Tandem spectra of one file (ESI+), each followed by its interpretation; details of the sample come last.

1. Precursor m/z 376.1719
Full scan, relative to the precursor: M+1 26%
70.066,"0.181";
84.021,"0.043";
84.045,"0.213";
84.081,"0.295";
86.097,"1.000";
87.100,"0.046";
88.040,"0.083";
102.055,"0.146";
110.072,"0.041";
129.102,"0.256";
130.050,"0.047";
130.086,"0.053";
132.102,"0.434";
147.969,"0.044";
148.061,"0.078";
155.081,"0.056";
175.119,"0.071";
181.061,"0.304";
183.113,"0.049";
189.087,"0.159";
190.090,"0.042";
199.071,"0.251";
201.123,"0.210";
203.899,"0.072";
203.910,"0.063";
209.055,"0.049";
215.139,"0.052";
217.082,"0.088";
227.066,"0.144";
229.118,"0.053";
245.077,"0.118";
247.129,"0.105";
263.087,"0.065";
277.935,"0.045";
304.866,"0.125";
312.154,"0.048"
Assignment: [M+H]+ of C15H25N3O8; a weak lead is Leu-Glu-Asp, CC(C)CC(N)C(=O)NC(CCC(=O)O)C(=O)NC(CC(=O)O)C(=O)O or something close to it. RT = 603 s Collision energy 35.
Peak assignments: 70.066 C4H8N+; 84.045 C4H6NO+; 84.081 C5H10N+; 86.097 C5H12N+; 88.040 C3H6NO2+; 102.055 C4H8NO2+; 110.072 C5H8N3+; 129.102 C6H13N2O+; 130.050 C5H8NO3+; 130.086 C6H12NO2+; 132.102 C6H14NO2+; 148.061 C5H10NO4+; 155.081 C7H11N2O2+; 181.061 C8H9N2O3+; 183.113 C9H15N2O2+; 189.087 C7H13N2O4+; 199.071 C8H11N2O4+; 201.123 C9H17N2O3+; 215.139 C10H19N2O3+; 217.082 C8H13N2O5+; 227.066 C9H11N2O5+; 229.118 C10H17N2O4+; 245.077 C9H13N2O6+; 247.129 C10H19N2O5+; 263.087 C9H15N2O7+

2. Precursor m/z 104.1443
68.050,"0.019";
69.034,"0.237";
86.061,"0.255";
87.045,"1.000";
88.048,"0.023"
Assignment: No annotation. The spectrum may be mixed. RT = 594 s Collision energy 35.

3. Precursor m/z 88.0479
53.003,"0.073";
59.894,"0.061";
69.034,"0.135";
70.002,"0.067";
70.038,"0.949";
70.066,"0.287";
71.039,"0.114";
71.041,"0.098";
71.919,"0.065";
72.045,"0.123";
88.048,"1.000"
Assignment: Precursor loses H2O to 70.038. The spectrum may be mixed. RT = 602 s Collision energy 35.

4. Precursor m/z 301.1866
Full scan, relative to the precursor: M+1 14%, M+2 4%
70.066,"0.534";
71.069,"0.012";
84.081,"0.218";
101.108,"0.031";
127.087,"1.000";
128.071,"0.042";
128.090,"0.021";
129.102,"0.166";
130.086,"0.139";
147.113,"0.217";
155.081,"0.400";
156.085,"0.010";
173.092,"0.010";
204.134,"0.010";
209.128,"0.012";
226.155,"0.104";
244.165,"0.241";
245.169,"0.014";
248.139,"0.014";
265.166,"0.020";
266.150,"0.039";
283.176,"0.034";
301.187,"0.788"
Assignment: [M+H]+ of C13H24N4O4; a weak lead is glycylprolyllysine, NCCCCC(NC(=O)C1CCCN1C(=O)CN)C(=O)O or something close to it. RT = 600 s Collision energy 35.
Chance of each structure for C13H24N4O4 [M+H]+: glycylprolyllysine, NCCCCC(NC(=O)C1CCCN1C(=O)CN)C(=O)O (54%); none of these (46%)
Peak assignments: 70.066 C4H8N+; 84.081 C5H10N+; 127.087 C6H11N2O+; 128.071 C6H10NO2+; 129.102 C6H13N2O+; 130.086 C6H12NO2+; 147.113 C6H15N2O2+; 155.081 C7H11N2O2+; 226.155 C11H20N3O2+; 244.165 C11H22N3O3+; 301.187 C13H25N4O4+ (precursor)

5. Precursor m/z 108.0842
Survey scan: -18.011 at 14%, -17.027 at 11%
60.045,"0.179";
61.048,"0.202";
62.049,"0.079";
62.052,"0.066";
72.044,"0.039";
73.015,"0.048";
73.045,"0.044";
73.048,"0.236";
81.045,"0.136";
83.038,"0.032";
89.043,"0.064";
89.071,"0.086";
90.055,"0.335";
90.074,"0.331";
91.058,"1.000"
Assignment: Precursor loses NH3 to 91.058, H2O to 90.074, H2O + NH3 to 73.048. RT = 597 s Collision energy 35.

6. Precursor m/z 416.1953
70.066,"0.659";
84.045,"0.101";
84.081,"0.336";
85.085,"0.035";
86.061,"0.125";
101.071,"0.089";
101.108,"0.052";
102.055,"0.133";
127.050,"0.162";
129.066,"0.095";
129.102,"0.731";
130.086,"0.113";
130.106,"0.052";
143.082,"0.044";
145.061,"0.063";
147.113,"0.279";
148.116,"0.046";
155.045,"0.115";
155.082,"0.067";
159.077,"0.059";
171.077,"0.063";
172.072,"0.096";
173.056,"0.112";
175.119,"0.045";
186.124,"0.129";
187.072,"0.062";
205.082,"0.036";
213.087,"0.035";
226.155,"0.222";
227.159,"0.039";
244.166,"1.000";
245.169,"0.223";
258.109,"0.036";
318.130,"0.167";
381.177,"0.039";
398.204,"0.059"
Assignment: Low-mass fragments fit 173.056 C6H9N2O4+, 172.072 C6H10N3O3+, 171.077 C7H11N2O3+, 159.077 C6H11N2O3+, 155.082 C7H11N2O2+, 155.045 C6H7N2O3+, 147.113 C6H15N2O2+, 145.061 C5H9N2O3+, 130.086 C6H12NO2+, 129.102 C6H13N2O+, 129.066 C5H9N2O2+, 127.050 C5H7N2O2+, 102.055 C4H8NO2+, 101.108 C5H13N2+, 101.071 C4H9N2O+, 86.061 C4H8NO+, 84.081 C5H10N+, 84.045 C4H6NO+, 70.066 C4H8N+. RT = 602 s Collision energy 35.

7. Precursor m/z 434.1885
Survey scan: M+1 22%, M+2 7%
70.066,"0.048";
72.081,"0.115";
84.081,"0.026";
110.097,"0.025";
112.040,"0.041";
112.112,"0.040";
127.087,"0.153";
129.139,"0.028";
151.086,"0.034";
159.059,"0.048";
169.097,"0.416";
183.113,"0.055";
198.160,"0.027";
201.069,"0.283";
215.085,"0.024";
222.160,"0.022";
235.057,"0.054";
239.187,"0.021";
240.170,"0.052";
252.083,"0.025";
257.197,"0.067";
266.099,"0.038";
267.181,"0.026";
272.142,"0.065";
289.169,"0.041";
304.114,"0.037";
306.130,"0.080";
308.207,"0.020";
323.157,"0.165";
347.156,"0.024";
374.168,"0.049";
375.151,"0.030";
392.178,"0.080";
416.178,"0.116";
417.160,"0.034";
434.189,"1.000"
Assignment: Ion C17H32N5O4S2+, likely [M+H]+ of C17H31N5O4S2; structure open. RT = 598 s Collision energy 35.
Peak assignments: 70.066 C4H8N+; 72.081 C4H10N+; 84.081 C5H10N+; 110.097 C7H12N+; 112.040 C5H6NO2+; 112.112 C7H14N+; 127.087 C6H11N2O+; 129.139 C7H17N2+; 151.086 C8H11N2O+; 159.059 C6H11N2OS+; 169.097 C8H13N2O2+; 183.113 C9H15N2O2+; 198.160 C10H20N3O+; 201.069 C8H13N2O2S+; 215.085 C9H15N2O2S+; 222.160 C12H20N3O+; 235.057 C8H15N2O2S2+; 239.187 C12H23N4O+; 240.170 C12H22N3O2+; 252.083 C8H18N3O2S2+; 257.197 C12H25N4O2+; 266.099 C9H20N3O2S2+; 267.181 C13H23N4O2+; 272.142 C12H22N3O2S+; 306.130 C12H24N3O2S2+; 323.157 C12H27N4O2S2+; 374.168 C15H28N5O2S2+; 416.178 C17H30N5O3S2+; 434.189 C17H32N5O4S2+ (precursor)

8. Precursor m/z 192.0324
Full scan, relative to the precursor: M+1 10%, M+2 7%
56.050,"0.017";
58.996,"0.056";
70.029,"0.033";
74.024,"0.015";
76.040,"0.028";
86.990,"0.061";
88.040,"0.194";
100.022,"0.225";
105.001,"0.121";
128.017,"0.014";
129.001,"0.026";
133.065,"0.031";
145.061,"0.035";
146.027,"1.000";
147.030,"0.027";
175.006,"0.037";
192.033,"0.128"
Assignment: [M+H]+ of C6H9NO4S; best candidate, uncertain: 2-methyl-1,3-thiazolidine-2,4-dicarboxylic acid, CC1(C(=O)O)NC(C(=O)O)CS1. RT = 606 s Collision energy 35.
Chance of each structure for C6H9NO4S [M+H]+: 2-methyl-1,3-thiazolidine-2,4-dicarboxylic acid, CC1(C(=O)O)NC(C(=O)O)CS1 (50%); 2-(carboxymethyl)-1,3-thiazolidine-4-carboxylic acid, O=C(O)CC1NC(C(=O)O)CS1 (8%); 2-methyl-1,3-thiazolidine-2,5-dicarboxylic acid, CC1(C(=O)O)NCC(C(=O)O)S1 (5%); thiomorpholine-3,5-dicarboxylic acid, O=C(O)C1CSCC(C(=O)O)N1 (4%); none of these (33%)
Peak assignments: 58.996 C2H3S+; 86.990 C3H3OS+; 88.040 C3H6NO2+; 100.022 C4H6NS+; 105.001 C3H5O2S+; 146.027 C5H8NO2S+; 192.033 C6H10NO4S+ (precursor)

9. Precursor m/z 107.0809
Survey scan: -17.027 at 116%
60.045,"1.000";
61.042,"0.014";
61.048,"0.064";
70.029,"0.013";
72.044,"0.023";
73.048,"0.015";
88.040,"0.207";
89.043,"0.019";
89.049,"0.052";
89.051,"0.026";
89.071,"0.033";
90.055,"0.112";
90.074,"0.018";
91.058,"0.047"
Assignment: Precursor loses NH3 to 90.055. Low-mass fragments fit 90.055 C3H8NO2+. RT = 598 s Collision energy 35.

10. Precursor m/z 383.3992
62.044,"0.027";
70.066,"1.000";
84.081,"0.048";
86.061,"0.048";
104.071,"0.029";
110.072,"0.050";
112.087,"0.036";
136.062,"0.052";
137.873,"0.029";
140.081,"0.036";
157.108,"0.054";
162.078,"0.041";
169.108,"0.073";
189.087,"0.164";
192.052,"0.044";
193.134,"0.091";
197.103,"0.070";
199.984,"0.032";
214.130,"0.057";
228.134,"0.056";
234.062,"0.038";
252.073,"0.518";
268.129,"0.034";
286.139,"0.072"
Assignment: Ion formula probably C24H51N2O+. Another ion of the same compound would help confirm this. The spectrum may be mixed. RT = 594 s Collision energy 35.
Peak assignments: 70.066 C4H8N+; 84.081 C5H10N+; 86.061 C4H8NO+

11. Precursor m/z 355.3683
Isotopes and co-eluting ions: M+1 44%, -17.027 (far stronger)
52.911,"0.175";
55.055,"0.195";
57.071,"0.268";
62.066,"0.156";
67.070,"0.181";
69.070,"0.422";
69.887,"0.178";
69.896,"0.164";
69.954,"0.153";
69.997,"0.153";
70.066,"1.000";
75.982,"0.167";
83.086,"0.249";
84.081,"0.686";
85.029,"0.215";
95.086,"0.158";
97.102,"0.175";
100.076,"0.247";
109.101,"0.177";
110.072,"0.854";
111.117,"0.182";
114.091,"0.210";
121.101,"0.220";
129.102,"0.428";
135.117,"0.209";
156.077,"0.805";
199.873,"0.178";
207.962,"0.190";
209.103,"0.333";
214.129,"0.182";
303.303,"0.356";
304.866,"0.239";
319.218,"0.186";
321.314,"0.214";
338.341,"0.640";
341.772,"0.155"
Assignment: Ion formula probably C22H47N2O+. A better scan would help confirm this. RT = 600 s Collision energy 35.

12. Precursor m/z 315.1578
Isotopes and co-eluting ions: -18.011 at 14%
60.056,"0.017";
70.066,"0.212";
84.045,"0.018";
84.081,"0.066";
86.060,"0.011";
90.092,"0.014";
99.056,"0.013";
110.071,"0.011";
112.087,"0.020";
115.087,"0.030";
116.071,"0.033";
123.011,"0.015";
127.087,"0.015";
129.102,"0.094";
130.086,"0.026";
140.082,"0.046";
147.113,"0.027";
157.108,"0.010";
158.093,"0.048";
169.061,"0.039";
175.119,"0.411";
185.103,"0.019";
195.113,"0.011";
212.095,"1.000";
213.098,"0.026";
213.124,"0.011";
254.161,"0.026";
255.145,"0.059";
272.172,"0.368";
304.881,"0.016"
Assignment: Low-mass fragments fit 129.102 C6H13N2O+, 84.081 C5H10N+, 70.066 C4H8N+. RT = 601 s Collision energy 35.

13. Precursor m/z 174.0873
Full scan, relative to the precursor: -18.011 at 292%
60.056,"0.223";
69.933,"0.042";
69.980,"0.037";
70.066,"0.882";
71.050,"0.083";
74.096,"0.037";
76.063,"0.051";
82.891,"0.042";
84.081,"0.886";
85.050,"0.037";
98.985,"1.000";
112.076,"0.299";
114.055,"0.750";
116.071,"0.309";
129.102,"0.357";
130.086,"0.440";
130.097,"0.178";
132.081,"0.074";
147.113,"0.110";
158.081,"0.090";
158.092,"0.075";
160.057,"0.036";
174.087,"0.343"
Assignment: Ion C6H12N3O3+, likely [M+H]+ of C6H11N3O3; structure open. RT = 599 s Collision energy 35.
Chance of each structure for C6H11N3O3 [M+H]+: 2-oxoarginine, N=C(N)NCCCC(=O)C(=O)O (35%); none of these (65%)
Peak assignments: 70.066 C4H8N+; 71.050 C4H7O+; 84.081 C5H10N+; 114.055 C5H8NO2+; 116.071 C5H10NO2+; 130.097 C5H12N3O+; 174.087 C6H12N3O3+ (precursor)

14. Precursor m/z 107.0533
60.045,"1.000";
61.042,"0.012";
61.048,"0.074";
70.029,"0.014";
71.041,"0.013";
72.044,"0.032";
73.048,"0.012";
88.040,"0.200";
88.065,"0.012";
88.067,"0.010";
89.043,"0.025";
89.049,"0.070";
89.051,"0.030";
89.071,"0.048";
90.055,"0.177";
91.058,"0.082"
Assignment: No annotation. The spectrum may be mixed. RT = 594 s Collision energy 35.

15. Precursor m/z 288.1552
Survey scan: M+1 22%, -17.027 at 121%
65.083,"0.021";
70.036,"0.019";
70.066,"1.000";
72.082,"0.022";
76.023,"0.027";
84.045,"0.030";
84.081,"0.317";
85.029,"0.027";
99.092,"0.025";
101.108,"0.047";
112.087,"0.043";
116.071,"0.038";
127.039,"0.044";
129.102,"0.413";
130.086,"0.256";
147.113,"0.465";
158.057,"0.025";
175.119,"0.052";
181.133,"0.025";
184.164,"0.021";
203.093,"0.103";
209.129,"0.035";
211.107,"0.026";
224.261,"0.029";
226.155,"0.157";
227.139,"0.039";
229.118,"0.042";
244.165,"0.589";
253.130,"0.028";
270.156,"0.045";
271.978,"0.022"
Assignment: Likely NCCCCC(NC(=O)C1CCCN1C(=O)O)C(=O)O or a close isomer (C12H21N3O5, [M+H]+). RT = 594 s Collision energy 35.
Chance of each structure for C12H21N3O5 [M+H]+: NCCCCC(NC(=O)C1CCCN1C(=O)O)C(=O)O (74%); none of these (26%)
Peak assignments: 70.066 C4H8N+; 84.081 C5H10N+; 101.108 C5H13N2+; 112.087 C5H10N3+; 127.039 C6H7O3+; 129.102 C6H13N2O+; 130.086 C6H12NO2+; 147.113 C6H15N2O2+; 226.155 C11H20N3O2+; 229.118 C10H17N2O4+; 244.165 C11H22N3O3+

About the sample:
Source: Bacteroides fragilis
Acquired on: Thermo Q-Exactive HF
Treatment: 13C-labelled inulin tracer
Method: HILIC-HRMS
Strain: ATCC 25285
Time: 24 h
Material: microbial cells
Sample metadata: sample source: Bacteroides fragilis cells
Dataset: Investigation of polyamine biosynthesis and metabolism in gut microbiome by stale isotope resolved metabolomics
